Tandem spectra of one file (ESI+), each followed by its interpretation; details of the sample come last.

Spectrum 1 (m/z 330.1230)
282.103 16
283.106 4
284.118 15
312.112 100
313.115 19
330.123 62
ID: Losses from the precursor: H2O to 312.112, CH2O2 to 284.118. Ranked ion formulas (unconfirmed): C20H16N3O2+ 0.86. The first would be C20H15N3O2 as [M+H]+. If C20H16N3O2+: fragment formulas: 312.112 C20H14N3O+, 284.118 C19H14N3+, 282.103 C19H12N3+. Eluted at 354 s.

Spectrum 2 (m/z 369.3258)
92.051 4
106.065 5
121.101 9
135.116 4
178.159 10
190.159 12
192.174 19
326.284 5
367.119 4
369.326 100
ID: Fragment formulas: 326.284 C23H36N+, 192.174 C13H22N+, 190.159 C13H20N+, 178.159 C12H20N+. C25H41N2+; most likely C25H40N2 as [M+H]+. No structure assigned. Confidence 0.88. Eluted at 407 s.
Candidates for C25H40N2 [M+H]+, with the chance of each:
  Haliclonadiamine, C1=CC2C(CC3CCCCC32)NCCCNC2CC3CCCCC3C2C=C1, p=7%
  1,4-bis(2-adamantyl)-1,4-diazepane, C1CN(C2C3CC4CC(C3)CC2C4)CCN(C2C3CC4CC(C3)CC2C4)C1, p=5%
  1,3-bis(1-tricyclo[5.3.1.03,9]undecanyl)imidazolidine, C1CC2CC3CC(N4CCN(C56CC7CCCC(C5)C(C7)C6)C4)(C2)CC3C1, p=5%
  not listed, p=83%

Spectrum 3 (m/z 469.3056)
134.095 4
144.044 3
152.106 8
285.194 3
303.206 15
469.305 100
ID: Ranked ion formulas (unconfirmed): C28H41N2O4+ 0.36. Eluted at 399 s.

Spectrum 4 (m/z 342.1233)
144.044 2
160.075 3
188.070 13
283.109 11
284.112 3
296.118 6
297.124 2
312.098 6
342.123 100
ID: Losses from the precursor: CH2O2 to 296.118. Ranked ion formulas (unconfirmed): C21H16N3O2+ 0.81. The first would be C21H15N3O2 as [M+H]+. If C21H16N3O2+: peaks explained: 296.118 C20H14N3+, 188.070 C11H10NO2+, 160.075 C10H10NO+. Eluted at 359 s.

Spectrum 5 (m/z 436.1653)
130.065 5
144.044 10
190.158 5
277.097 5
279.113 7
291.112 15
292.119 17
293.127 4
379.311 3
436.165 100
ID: By mass alone: 130.065 C9H8N+. Possible markers: 130.065 (indole methylene). Ranked ion formulas (unconfirmed): C27H22N3O3+ 0.19. Eluted at 404 s.

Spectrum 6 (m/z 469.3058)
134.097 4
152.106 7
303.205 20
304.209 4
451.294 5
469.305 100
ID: Losses from the precursor: H2O to 451.294. By mass alone: 134.097 C9H12N+. Eluted at 400 s.

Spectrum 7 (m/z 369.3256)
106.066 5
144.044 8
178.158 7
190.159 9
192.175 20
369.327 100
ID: Main product ions: 192.175 C13H22N+, 190.159 C13H20N+, 178.158 C12H20N+, 106.066 C7H8N+. Tentative composition C25H41N2+. Confidence 0.71. Eluted at 405 s.
Candidates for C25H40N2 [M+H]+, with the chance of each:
  1,4-bis(2-adamantyl)-1,4-diazepane, C1CN(C2C3CC4CC(C3)CC2C4)CCN(C2C3CC4CC(C3)CC2C4)C1, p=34%
  C=C(C)C1CC=C(CN2CCCN(CC3=CCC(C(=C)C)CC3)CC2)CC1, p=12%
  1,3-bis(1-tricyclo[5.3.1.03,9]undecanyl)imidazolidine, C1CC2CC3CC(N4CCN(C56CC7CCCC(C5)C(C7)C6)C4)(C2)CC3C1, p=5%
  CC1(C)C2CC=C(CN3CCCN(CC4=CCC5CC4C5(C)C)CC3)C1C2, p=5%
  CC1(C)C2C=C(CN3CCCN(CC4=CCC5CC4C5(C)C)CC3)CC1C2, p=3%
  not listed, p=41%

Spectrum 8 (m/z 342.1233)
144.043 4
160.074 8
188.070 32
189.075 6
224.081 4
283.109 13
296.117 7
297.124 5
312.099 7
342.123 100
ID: Losses from the precursor: CH2O2 to 296.117. Ranked ion formulas (unconfirmed): C21H16N3O2+ 0.82. The first would be C21H15N3O2 as [M+H]+. Eluted at 358 s.

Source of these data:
Species: Tethya (sponge)
Material: frozen sponge tissue
Setting: Solomon Islands
Extract: dichloromethane-methanol (1:1)
Method: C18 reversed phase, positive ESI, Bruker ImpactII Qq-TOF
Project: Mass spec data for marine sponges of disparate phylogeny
Tags: Marine sponge, Natural products
